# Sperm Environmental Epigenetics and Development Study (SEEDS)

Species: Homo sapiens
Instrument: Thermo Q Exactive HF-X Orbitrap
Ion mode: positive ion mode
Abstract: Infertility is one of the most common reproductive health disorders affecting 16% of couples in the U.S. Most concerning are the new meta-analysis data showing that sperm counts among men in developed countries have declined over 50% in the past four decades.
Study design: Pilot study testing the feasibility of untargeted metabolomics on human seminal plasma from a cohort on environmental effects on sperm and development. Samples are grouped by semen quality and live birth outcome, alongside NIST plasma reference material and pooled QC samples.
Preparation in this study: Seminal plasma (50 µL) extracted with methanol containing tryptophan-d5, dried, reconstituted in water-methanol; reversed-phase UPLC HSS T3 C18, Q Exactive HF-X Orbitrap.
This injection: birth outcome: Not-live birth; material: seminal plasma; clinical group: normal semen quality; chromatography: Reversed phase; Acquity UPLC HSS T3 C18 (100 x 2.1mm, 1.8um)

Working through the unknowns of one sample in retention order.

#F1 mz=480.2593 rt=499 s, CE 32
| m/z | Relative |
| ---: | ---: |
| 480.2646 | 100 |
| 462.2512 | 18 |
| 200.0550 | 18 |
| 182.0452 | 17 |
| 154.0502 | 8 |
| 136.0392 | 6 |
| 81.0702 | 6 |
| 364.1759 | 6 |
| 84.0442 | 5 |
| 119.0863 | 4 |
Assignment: Fragments with one fitting formula: 154.0502 C7H8NO3+, 84.0442 C4H6NO+, 81.0702 C6H9+. Often a marker: 84.0442 (glutamate or glutamine fragment); isomers are possible. Formula candidates: C17H44N3O8P2+ 0.33. The spectrum may be mixed.

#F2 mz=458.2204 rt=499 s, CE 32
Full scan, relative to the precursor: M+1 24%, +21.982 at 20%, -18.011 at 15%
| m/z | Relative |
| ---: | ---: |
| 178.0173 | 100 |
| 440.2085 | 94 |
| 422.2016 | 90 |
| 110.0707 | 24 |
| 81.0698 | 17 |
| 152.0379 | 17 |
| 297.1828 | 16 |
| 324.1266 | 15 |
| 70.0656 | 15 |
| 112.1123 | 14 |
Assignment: Fragments with one fitting formula: 112.1123 C7H14N+, 81.0698 C6H9+, 70.0656 C4H8N+. Often a marker: 70.0656 (proline immonium); isomers are possible.

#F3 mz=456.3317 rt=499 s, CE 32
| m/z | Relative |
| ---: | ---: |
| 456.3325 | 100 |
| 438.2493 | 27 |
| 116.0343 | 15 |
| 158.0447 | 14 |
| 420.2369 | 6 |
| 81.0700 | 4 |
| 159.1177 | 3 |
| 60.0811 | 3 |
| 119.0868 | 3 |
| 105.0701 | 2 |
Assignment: Fragments with one fitting formula: 116.0343 C4H6NO3+, 105.0701 C8H9+, 81.0700 C6H9+, 60.0811 C3H10N+. The spectrum may be mixed.

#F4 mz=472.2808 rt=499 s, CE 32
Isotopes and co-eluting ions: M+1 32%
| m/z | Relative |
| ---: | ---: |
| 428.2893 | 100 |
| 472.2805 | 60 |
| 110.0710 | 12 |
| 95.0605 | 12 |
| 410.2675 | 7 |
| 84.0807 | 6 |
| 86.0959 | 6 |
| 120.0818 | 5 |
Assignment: Fragments with one fitting formula: 110.0710 C5H8N3+, 95.0605 C5H7N2+, 86.0959 C5H12N+, 84.0807 C5H10N+.

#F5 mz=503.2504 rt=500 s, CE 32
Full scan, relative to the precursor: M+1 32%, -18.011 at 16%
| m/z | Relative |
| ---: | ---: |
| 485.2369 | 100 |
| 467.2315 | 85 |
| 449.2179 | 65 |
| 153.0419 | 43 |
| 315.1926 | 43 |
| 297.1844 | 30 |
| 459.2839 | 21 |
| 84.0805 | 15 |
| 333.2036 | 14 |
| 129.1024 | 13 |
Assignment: Mass differences fit 3 H2O to 449.2179. Fragments with one fitting formula: 129.1024 C6H13N2O+, 84.0805 C5H10N+. Often a marker: 84.0805 (lysine or pipecolate immonium); isomers are possible.

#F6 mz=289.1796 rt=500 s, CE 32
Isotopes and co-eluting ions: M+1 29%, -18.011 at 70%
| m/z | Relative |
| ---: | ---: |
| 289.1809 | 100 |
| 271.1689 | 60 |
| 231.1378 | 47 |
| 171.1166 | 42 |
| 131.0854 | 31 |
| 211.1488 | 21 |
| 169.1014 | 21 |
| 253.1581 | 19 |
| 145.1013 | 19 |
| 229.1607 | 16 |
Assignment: Mass differences fit H2O to 271.1689, 2 H2O to 253.1581. Fragments with one fitting formula: 171.1166 C13H15+, 169.1014 C13H13+, 145.1013 C11H13+, 131.0854 C10H11+.

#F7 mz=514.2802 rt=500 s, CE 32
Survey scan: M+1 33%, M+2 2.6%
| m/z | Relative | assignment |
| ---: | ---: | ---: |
| 514.2800 | 100 | C29H40NO7+ (precursor) |
| 398.1959 | 36 | C23H28NO5+ |
| 108.0809 | 14 | C7H10N+ |
| 81.0699 | 12 | C6H9+ |
| 272.1278 | 7 | C16H18NO3+ |
| 352.1898 | 6 | C22H26NO3+ |
| 496.2720 | 4 |  |
| 99.0805 | 4 | C6H11O+ |
| 271.1221 | 4 |  |
| 164.0714 | 4 | C9H10NO2+ |
Assignment: Best ion formula, uncertain: C29H40NO7+. (p = 0.81)

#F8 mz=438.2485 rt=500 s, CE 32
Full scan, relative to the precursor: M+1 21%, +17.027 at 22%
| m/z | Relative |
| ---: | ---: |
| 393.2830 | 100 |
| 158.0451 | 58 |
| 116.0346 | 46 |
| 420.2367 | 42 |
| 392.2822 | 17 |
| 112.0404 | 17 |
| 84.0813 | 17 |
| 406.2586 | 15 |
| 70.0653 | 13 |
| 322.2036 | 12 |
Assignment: Best ion formula, uncertain: C23H36NO7+. This scan alone may not settle the call.

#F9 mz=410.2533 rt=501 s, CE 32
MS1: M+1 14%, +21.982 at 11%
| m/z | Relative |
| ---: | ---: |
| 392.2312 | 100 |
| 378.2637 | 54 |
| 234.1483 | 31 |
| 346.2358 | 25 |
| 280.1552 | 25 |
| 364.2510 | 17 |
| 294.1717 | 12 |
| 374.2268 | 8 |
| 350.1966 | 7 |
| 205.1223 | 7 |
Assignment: Composition C22H36NO6+; not identified further. This scan alone may not settle the call.

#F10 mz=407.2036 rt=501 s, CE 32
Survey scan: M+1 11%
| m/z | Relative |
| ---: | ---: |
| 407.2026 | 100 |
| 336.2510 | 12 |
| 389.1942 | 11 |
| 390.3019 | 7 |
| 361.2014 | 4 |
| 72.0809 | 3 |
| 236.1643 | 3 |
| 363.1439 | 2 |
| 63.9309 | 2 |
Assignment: Mass differences fit H2O to 389.1942. Fragments with one fitting formula: 72.0809 C4H10N+.

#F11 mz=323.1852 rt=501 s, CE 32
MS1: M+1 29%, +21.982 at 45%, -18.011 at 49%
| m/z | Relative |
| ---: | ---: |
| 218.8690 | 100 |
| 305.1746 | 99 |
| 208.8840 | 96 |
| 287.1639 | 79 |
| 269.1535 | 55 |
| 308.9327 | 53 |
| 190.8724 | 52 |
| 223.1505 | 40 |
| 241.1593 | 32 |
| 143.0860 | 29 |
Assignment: Best ion formula, uncertain: C18H27O5+.

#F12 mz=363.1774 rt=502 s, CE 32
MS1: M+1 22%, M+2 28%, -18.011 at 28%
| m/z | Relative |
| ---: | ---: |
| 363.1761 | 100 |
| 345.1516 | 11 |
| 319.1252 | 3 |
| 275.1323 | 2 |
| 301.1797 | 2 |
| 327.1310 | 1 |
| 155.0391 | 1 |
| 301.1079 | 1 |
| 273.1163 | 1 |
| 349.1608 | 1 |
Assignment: Composition C18H28NaO6+; not identified further. This scan alone may not settle the call.

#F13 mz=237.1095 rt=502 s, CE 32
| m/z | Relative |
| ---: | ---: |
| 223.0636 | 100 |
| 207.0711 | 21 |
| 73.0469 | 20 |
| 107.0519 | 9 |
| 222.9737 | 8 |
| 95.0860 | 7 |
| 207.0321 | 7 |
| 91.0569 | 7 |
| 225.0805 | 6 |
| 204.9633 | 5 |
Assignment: Reads as siloxane background ion. (p = 0.95) The spectrum may be mixed.

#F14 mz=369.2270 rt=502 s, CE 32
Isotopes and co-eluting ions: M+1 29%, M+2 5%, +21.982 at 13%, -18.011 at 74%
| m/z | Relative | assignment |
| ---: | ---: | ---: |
| 351.1512 | 100 |  |
| 333.2158 | 100 |  |
| 297.1851 | 70 | C20H25O2+ loss of H8O4 |
| 315.1949 | 70 | C20H27O3+ loss of 3 H2O |
| 79.0541 | 56 | C6H7+ |
| 81.0699 | 49 | C6H9+ |
| 169.1008 | 47 | C13H13+ |
| 131.0855 | 46 | C10H11+ |
| 97.0651 | 44 | C6H9O+ |
| 115.0751 | 42 | C6H11O2+ |
Assignment: Composition C20H33O6+; not identified further. This ion alone may not settle the call. (p = 0.96)

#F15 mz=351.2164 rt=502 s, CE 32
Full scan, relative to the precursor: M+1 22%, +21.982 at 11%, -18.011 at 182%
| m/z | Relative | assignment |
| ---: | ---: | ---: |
| 333.2115 | 100 |  |
| 315.1963 | 81 | C20H27O3+ loss of 2 H2O |
| 351.2154 | 70 | C20H31O5+ (precursor) |
| 297.1853 | 62 | C20H25O2+ loss of 3 H2O |
| 145.1024 | 35 |  |
| 81.0701 | 34 | C6H9+ |
| 171.1162 | 33 | C13H15+ |
| 131.0865 | 32 | C10H11+ |
| 169.1015 | 32 | C13H13+ |
| 119.0858 | 30 | C9H11+ |
Assignment: Composition C20H31O5+; not identified further. (p = 0.99)

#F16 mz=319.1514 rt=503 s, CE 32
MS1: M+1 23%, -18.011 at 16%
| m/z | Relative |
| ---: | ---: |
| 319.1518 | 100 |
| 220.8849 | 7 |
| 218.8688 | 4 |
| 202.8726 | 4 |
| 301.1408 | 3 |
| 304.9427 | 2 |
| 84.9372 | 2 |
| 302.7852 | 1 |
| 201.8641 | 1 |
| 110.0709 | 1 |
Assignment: Best ion formula, uncertain: C16H24NaO5+. This scan alone may not settle the call.

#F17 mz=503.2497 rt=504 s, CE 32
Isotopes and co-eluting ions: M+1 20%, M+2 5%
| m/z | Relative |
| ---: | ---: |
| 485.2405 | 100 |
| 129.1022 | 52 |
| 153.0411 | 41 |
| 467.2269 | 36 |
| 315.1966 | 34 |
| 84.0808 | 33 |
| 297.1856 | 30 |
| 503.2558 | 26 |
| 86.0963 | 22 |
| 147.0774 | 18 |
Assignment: Mass differences fit H2O to 485.2405. Fragments with one fitting formula: 129.1022 C6H13N2O+, 86.0963 C5H12N+, 84.0808 C5H10N+. Often a marker: 86.0963 (leucine or isoleucine immonium), 84.0808 (lysine or pipecolate immonium); isomers are possible.

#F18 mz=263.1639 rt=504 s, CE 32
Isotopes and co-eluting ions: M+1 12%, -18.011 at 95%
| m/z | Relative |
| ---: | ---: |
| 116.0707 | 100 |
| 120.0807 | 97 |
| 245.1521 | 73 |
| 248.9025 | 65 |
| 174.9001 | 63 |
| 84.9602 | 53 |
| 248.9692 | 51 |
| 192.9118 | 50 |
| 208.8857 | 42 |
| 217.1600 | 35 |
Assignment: No confident match or formula.

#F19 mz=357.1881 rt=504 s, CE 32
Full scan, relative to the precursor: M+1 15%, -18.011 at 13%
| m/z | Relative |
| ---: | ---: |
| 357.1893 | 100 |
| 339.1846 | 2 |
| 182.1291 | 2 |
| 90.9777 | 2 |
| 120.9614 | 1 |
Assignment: Best ion formula, uncertain: C16H30NaO7+. This scan alone may not settle the call.

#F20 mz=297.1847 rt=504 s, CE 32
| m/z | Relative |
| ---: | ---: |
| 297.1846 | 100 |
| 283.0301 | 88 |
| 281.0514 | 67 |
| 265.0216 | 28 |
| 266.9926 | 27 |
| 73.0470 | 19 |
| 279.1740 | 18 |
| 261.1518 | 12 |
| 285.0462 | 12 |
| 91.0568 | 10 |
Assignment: Composition C20H25O2+; not identified further. May be an in-source fragment. Much of the strong signal is not assigned to this ion. The spectrum may be mixed.

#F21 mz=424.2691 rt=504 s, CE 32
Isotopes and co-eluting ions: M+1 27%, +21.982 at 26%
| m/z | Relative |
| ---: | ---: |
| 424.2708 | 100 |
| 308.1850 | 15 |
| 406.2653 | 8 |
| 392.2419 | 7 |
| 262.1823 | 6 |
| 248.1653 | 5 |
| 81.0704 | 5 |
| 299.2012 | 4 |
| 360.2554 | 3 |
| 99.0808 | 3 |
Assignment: Best ion formula, uncertain: C23H38NO6+.

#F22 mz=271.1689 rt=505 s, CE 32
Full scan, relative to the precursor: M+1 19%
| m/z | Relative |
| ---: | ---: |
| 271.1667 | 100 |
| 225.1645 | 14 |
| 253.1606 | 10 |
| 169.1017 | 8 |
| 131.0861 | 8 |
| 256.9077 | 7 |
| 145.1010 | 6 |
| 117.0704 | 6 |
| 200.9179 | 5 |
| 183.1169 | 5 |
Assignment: Mass differences fit CH2O2 to 225.1645. Fragments with one fitting formula: 169.1017 C13H13+, 145.1010 C11H13+, 131.0861 C10H11+, 117.0704 C9H9+.

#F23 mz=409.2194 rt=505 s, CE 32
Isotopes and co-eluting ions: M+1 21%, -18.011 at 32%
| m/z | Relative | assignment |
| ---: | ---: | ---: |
| 409.2212 | 100 | C20H34NaO7+ (precursor) |
| 391.2088 | 12 | C20H32NaO6+ loss of H2O |
| 347.1871 | 1 |  |
| 152.0992 | 1 |  |
Assignment: Best ion formula, uncertain: C20H34NaO7+. (p = 0.75).
Ranked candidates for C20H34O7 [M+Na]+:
0.26 Rhodojaponin VI, CC1(O)CC23CC(O)C4(O)C(C(O)C(O)C4(C)C)C(C)(O)C2CCC1C3O
0.04 Kalmitoxin I, CC1(O)CC23C(O)C1CCC2C(C)(O)C1CC(O)C(C)(C)C1(O)C(O)C3O
0.03 CC1(O)CC2(O)CC(O)C3(O)C(C(O)C(O)C3(C)C)C(C)(O)C3CCC1C32
0.67 not listed

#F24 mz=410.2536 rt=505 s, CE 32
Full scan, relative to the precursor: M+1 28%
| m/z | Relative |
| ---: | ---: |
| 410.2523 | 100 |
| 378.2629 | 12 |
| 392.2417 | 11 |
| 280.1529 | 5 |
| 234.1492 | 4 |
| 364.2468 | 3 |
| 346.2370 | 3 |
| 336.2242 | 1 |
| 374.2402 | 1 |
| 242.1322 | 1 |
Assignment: Composition C22H36NO6+; not identified further.

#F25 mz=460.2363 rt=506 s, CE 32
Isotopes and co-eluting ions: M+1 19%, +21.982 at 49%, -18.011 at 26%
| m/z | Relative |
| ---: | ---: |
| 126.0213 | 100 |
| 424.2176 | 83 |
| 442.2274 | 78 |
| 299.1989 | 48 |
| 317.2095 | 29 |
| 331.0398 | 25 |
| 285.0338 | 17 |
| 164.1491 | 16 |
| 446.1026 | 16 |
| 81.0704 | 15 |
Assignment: Best ion formula, uncertain: C22H38NO7S+.

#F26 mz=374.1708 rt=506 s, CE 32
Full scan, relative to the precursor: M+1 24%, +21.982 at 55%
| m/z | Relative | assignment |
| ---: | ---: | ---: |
| 116.0707 | 100 | C5H10NO2+ |
| 120.0809 | 20 | C8H10N+ |
| 231.1131 | 20 | C13H15N2O2+ |
| 70.0652 | 15 | C4H8N+ |
| 84.0446 | 4 | C4H6NO+ |
Assignment: [M+H]+ of C19H23N3O5; a weak lead is O=C1CCC(C(=O)NC(Cc2ccccc2)C(=O)N2CCCC2C(=O)O)N1 or something close to it. (p = 0.62).
Ranked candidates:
0.62 O=C1CCC(C(=O)NC(Cc2ccccc2)C(=O)N2CCCC2C(=O)O)N1 as [M+H]+
0.08 Glu-Phe-Pro, NC(CCC(=O)O)C(=O)NC(Cc1ccccc1)C(=O)N1CCCC1C(=O)O as [M+H-H2O]+
0.30 not listed

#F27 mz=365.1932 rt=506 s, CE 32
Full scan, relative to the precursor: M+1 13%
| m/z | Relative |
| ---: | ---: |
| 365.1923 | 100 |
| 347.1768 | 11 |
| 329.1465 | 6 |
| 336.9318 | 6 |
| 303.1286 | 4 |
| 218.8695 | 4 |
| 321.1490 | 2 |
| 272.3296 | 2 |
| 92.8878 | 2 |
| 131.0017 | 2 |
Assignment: Best ion formula, uncertain: C18H30NaO6+. This scan alone may not settle the call.

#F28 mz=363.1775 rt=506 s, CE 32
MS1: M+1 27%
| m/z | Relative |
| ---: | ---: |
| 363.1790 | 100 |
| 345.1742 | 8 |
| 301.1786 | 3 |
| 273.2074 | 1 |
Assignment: Best ion formula, uncertain: C18H28NaO6+.

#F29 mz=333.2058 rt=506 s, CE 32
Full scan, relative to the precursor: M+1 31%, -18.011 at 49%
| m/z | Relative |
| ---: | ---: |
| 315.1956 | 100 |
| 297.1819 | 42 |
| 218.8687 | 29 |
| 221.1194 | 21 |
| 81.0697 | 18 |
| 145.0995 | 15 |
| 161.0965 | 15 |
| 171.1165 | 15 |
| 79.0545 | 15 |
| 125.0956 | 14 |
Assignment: Mass differences fit H2O to 315.1956. Fragments with one fitting formula: 171.1165 C13H15+, 81.0697 C6H9+, 79.0545 C6H7+.

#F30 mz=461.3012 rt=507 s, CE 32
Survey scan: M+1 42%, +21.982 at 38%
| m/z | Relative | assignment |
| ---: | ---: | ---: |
| 461.3017 | 100 | C26H41N2O5+ (precursor) |
| 416.2798 | 29 | C25H38NO4+ loss of CH3NO |
| 332.2203 | 5 |  |
| 237.1594 | 4 | C13H21N2O2+ |
| 192.1398 | 4 |  |
| 84.0813 | 4 | C5H10N+ |
| 425.2125 | 1 |  |
| 223.1448 | 1 | C12H19N2O2+ |
| 417.3039 | 1 |  |
Assignment: Best ion formula, uncertain: C26H41N2O5+. This scan alone may not settle the call. (p = 0.81)
